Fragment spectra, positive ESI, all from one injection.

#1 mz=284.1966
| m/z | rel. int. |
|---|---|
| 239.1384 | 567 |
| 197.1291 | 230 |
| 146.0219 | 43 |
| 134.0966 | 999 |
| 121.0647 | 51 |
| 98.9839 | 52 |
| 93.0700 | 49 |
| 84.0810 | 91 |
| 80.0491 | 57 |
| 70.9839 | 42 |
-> Fragments with one fitting formula: 134.0966 C9H12N+, 121.0647 C8H9O+, 84.0810 C5H10N+, 80.0491 C5H6N+. RT = 4.3 min

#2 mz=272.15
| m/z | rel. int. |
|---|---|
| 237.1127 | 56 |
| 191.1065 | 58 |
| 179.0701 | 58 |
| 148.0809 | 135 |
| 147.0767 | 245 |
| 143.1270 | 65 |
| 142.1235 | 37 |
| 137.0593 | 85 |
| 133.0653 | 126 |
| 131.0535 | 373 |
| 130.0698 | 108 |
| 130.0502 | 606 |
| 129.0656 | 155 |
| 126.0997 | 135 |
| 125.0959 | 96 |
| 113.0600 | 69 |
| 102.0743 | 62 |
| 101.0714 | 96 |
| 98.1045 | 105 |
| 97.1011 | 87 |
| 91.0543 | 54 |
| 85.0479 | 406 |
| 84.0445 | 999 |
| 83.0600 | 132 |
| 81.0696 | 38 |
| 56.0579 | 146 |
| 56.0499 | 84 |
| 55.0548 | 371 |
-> Fragments with one fitting formula: 130.0502 C5H8NO3+, 125.0959 C8H13O+, 113.0600 C6H9O2+, 101.0714 C4H9N2O+, 97.1011 C7H13+, 91.0543 C7H7+, 84.0445 C4H6NO+, 83.0600 C4H7N2+, 56.0499 C3H6N+, 55.0548 C4H7+. Possible markers: 84.0445 (glutamate or glutamine fragment). RT = 4.3 min

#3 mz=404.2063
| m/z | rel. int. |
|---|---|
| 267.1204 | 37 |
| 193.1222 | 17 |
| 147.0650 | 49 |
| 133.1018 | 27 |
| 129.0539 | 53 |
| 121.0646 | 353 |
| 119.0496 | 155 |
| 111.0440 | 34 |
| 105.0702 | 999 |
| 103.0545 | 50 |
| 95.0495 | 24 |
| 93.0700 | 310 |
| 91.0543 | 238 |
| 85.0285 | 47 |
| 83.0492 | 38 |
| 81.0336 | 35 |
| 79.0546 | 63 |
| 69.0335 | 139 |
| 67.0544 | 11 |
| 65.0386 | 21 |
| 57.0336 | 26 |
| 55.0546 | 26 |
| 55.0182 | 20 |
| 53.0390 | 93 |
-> Fragments with one fitting formula: 121.0646 C8H9O+, 105.0702 C8H9+, 93.0700 C7H9+, 91.0543 C7H7+, 79.0546 C6H7+, 69.0335 C4H5O+, 53.0390 C4H5+. Possible markers: 91.0543 (benzyl or tropylium). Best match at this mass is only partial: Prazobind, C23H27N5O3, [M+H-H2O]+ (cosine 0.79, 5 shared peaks). RT = 4.3 min

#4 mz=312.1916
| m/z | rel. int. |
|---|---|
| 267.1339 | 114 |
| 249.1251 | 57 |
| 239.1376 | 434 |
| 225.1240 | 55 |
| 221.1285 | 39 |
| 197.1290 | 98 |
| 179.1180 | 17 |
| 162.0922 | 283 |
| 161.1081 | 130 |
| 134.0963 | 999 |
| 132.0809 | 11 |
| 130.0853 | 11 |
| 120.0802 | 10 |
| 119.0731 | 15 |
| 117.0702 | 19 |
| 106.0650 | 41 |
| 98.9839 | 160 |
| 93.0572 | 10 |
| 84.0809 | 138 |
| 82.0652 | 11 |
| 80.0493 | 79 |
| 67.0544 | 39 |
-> Fragments with one fitting formula: 134.0963 C9H12N+, 84.0809 C5H10N+, 80.0493 C5H6N+. RT = 4.3 min

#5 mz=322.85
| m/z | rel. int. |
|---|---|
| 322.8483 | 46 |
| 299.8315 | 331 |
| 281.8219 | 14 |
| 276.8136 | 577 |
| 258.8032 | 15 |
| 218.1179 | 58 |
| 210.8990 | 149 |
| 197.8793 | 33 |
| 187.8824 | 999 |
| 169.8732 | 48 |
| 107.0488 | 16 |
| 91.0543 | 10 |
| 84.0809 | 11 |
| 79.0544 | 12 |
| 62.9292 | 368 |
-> Reads as inorganic or metal-containing ion. (p = 0.80). RT = 4.3 min

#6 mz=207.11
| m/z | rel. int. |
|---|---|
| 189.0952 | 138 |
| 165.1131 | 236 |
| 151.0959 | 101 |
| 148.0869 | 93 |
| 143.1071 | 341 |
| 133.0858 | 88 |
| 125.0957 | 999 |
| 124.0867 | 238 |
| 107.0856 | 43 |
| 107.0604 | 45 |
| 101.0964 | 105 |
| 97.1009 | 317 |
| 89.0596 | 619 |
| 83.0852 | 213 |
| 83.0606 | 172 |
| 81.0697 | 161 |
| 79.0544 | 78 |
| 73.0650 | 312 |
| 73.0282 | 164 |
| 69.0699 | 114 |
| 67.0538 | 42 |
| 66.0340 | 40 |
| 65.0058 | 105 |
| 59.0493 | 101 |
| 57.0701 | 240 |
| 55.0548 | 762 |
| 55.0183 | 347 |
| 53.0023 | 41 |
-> Fragments with one fitting formula: 148.0869 C8H10N3+, 143.1071 C8H15O2+, 133.0858 C6H13O3+, 125.0957 C8H13O+, 101.0964 C6H13O+, 97.1009 C7H13+, 89.0596 C4H9O2+, 83.0852 C6H11+, 83.0606 C4H7N2+, 81.0697 C6H9+, 79.0544 C6H7+, 73.0650 C4H9O+, 73.0282 C3H5O2+, 69.0699 C5H9+, 59.0493 C3H7O+, 57.0701 C4H9+, 55.0548 C4H7+, 55.0183 C3H3O+. Possible markers: 89.0596 (polyethylene glycol unit). RT = 4.3 min

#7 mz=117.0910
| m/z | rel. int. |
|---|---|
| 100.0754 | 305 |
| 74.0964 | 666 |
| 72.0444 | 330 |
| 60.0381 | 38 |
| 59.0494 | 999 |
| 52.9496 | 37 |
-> The ion at 59.0494 would be the monomer if this is a proton-bound dimer. Fragments with one fitting formula: 72.0444 C3H6NO+, 59.0494 C3H7O+. RT = 4.3 min

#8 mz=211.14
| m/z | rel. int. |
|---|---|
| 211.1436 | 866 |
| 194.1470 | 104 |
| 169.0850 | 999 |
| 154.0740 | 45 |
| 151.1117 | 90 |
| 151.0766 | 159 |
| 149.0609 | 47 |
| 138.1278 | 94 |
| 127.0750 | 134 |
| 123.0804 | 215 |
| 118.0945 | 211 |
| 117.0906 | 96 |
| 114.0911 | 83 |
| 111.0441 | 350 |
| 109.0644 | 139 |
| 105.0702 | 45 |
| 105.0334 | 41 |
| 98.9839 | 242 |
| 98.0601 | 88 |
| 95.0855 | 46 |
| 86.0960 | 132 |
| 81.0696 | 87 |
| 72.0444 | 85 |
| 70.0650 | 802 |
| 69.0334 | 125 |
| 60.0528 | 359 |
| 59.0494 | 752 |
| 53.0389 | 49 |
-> Fragments with one fitting formula: 138.1278 C9H16N+, 117.0906 C6H13O2+, 114.0911 C6H12NO+, 86.0960 C5H12N+, 72.0444 C3H6NO+, 70.0650 C4H8N+, 59.0494 C3H7O+. Possible markers: 70.0650 (proline immonium). RT = 4.3 min

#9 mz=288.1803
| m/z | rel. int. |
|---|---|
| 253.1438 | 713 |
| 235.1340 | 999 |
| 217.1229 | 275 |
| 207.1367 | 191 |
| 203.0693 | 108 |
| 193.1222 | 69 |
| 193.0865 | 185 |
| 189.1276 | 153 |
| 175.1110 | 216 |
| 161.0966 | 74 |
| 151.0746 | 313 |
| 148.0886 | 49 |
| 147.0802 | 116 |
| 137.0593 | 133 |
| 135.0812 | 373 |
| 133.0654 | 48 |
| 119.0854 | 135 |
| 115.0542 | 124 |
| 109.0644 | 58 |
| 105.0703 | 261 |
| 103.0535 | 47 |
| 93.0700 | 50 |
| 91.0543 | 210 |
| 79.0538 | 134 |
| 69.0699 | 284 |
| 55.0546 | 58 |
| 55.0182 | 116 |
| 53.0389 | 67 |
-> Fragments with one fitting formula: 109.0644 C7H9O+, 105.0703 C8H9+, 93.0700 C7H9+, 79.0538 C6H7+, 69.0699 C5H9+, 55.0546 C4H7+, 55.0182 C3H3O+, 53.0389 C4H5+. RT = 4.3 min

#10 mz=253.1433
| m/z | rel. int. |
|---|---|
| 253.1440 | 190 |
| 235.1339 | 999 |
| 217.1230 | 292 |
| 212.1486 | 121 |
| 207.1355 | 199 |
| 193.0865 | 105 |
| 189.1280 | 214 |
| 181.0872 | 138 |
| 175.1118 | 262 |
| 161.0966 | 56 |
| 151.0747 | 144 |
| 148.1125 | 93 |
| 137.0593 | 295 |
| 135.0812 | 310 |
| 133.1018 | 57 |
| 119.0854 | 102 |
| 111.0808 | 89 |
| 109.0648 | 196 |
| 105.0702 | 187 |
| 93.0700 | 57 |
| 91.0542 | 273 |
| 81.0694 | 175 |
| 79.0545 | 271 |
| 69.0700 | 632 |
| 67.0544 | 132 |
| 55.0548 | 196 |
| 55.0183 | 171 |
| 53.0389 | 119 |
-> Fragments with one fitting formula: 148.1125 C10H14N+, 133.1018 C10H13+, 119.0854 C9H11+, 111.0808 C7H11O+, 109.0648 C7H9O+, 105.0702 C8H9+, 93.0700 C7H9+, 91.0542 C7H7+, 81.0694 C6H9+, 79.0545 C6H7+, 69.0700 C5H9+, 67.0544 C5H7+, 55.0548 C4H7+, 55.0183 C3H3O+, 53.0389 C4H5+. Possible markers: 91.0542 (benzyl or tropylium). RT = 4.3 min

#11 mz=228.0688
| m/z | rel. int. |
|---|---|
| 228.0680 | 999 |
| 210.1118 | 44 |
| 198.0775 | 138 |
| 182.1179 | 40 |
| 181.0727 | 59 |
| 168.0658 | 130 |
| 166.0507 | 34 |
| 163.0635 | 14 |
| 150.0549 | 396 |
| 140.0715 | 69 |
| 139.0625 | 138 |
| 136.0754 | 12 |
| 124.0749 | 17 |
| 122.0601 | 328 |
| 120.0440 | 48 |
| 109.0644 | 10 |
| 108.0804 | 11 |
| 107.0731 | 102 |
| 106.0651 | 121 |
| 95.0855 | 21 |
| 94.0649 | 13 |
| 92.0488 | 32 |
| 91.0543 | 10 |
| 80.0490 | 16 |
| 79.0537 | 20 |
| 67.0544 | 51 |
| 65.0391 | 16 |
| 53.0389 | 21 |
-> Fragments with one fitting formula: 168.0658 C8H10NO3+, 122.0601 C7H8NO+, 106.0651 C7H8N+, 95.0855 C7H11+, 79.0537 C6H7+, 67.0544 C5H7+, 53.0389 C4H5+. RT = 4.3 min

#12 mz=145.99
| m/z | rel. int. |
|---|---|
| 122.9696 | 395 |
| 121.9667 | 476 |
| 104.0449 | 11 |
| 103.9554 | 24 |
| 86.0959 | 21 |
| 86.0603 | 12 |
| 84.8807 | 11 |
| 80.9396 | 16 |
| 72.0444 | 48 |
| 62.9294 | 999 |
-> Reads as inorganic or metal-containing ion. (p = 0.80). RT = 4.4 min

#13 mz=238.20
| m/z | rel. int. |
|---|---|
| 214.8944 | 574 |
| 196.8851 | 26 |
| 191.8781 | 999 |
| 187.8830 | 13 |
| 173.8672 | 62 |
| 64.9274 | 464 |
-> Reads as inorganic or metal-containing ion. (p = 0.80). RT = 4.4 min

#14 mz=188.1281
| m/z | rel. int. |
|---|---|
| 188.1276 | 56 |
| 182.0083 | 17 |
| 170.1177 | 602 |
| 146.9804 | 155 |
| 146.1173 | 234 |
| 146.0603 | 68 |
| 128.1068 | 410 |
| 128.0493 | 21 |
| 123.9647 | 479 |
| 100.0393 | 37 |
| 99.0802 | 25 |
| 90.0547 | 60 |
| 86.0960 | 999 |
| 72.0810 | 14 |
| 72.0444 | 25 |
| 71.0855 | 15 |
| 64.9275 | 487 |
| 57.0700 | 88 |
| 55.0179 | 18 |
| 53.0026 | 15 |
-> Fragments with one fitting formula: 170.1177 C9H16NO2+, 146.1173 C7H16NO2+, 128.1068 C7H14NO+, 90.0547 C3H8NO2+, 86.0960 C5H12N+, 57.0700 C4H9+. Possible markers: 86.0960 (leucine or isoleucine immonium). RT = 4.4 min

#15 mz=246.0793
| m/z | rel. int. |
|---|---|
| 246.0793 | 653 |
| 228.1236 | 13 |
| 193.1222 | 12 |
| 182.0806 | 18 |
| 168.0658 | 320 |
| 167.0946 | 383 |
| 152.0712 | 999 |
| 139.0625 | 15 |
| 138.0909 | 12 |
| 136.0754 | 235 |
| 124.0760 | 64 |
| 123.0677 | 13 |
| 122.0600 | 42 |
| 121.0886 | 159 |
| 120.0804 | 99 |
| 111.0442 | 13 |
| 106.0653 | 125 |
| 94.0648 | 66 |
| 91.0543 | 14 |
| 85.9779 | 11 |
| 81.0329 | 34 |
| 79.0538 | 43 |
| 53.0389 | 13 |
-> Fragments with one fitting formula: 168.0658 C8H10NO3+, 152.0712 C8H10NO2+, 136.0754 C8H10NO+, 124.0760 C7H10NO+, 120.0804 C8H10N+, 106.0653 C7H8N+, 94.0648 C6H8N+. Possible markers: 136.0754 (tyrosine immonium). RT = 4.4 min

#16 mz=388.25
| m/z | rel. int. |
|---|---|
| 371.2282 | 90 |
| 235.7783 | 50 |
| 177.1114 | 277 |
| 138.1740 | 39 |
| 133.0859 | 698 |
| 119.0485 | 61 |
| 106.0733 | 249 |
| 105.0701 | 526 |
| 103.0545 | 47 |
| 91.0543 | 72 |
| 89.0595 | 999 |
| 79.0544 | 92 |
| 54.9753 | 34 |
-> Fragments with one fitting formula: 133.0859 C6H13O3+, 105.0701 C8H9+, 91.0543 C7H7+, 89.0595 C4H9O2+, 79.0544 C6H7+. Possible markers: 133.0859 (polyethylene glycol unit), 89.0595 (polyethylene glycol unit). RT = 4.4 min

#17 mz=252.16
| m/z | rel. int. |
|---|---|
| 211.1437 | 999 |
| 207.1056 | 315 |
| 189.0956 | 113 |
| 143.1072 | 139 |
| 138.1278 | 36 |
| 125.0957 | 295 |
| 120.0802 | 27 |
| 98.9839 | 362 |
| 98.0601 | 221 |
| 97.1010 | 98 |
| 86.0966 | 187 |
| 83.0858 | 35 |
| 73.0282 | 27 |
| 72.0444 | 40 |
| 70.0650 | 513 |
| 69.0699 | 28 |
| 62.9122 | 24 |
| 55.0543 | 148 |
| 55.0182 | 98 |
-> Fragments with one fitting formula: 143.1072 C8H15O2+, 98.0601 C5H8NO+, 97.1010 C7H13+, 86.0966 C5H12N+, 70.0650 C4H8N+, 55.0543 C4H7+, 55.0182 C3H3O+. Possible markers: 86.0966 (leucine or isoleucine immonium), 70.0650 (proline immonium). RT = 4.4 min

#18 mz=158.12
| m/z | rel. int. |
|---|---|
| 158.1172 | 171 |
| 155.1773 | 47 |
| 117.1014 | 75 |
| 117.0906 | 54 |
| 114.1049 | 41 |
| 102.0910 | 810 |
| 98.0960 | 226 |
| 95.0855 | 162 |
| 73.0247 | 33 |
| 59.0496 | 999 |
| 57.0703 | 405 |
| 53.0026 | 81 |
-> Unknown. RT = 4.4 min

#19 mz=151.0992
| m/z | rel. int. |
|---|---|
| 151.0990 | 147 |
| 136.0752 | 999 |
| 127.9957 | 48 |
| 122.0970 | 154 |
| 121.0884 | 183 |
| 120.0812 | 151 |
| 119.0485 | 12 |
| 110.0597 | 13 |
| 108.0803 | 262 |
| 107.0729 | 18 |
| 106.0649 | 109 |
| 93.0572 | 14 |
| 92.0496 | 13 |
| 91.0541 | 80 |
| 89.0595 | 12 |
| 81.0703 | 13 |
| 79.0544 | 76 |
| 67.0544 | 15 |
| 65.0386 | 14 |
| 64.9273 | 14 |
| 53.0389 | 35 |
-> Fragments with one fitting formula: 122.0970 C8H12N+, 120.0812 C8H10N+, 108.0803 C7H10N+, 106.0649 C7H8N+, 91.0541 C7H7+, 79.0544 C6H7+. Possible markers: 120.0812 (phenylalanine immonium). RT = 4.4 min

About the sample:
Organism or sample type: Homo sapiens
Instrument: Q Exactive
Preparation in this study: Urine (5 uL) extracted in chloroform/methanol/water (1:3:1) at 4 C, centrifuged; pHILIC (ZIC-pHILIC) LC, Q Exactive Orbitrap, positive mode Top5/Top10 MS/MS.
Extract: chloroform/methanol/water (1:3:1)
Method: pHILIC, Q Exactive, positive mode MS/MS
Clinical group: resistant hypertension patients
Smoking: NonSmoker
Material: urine
Data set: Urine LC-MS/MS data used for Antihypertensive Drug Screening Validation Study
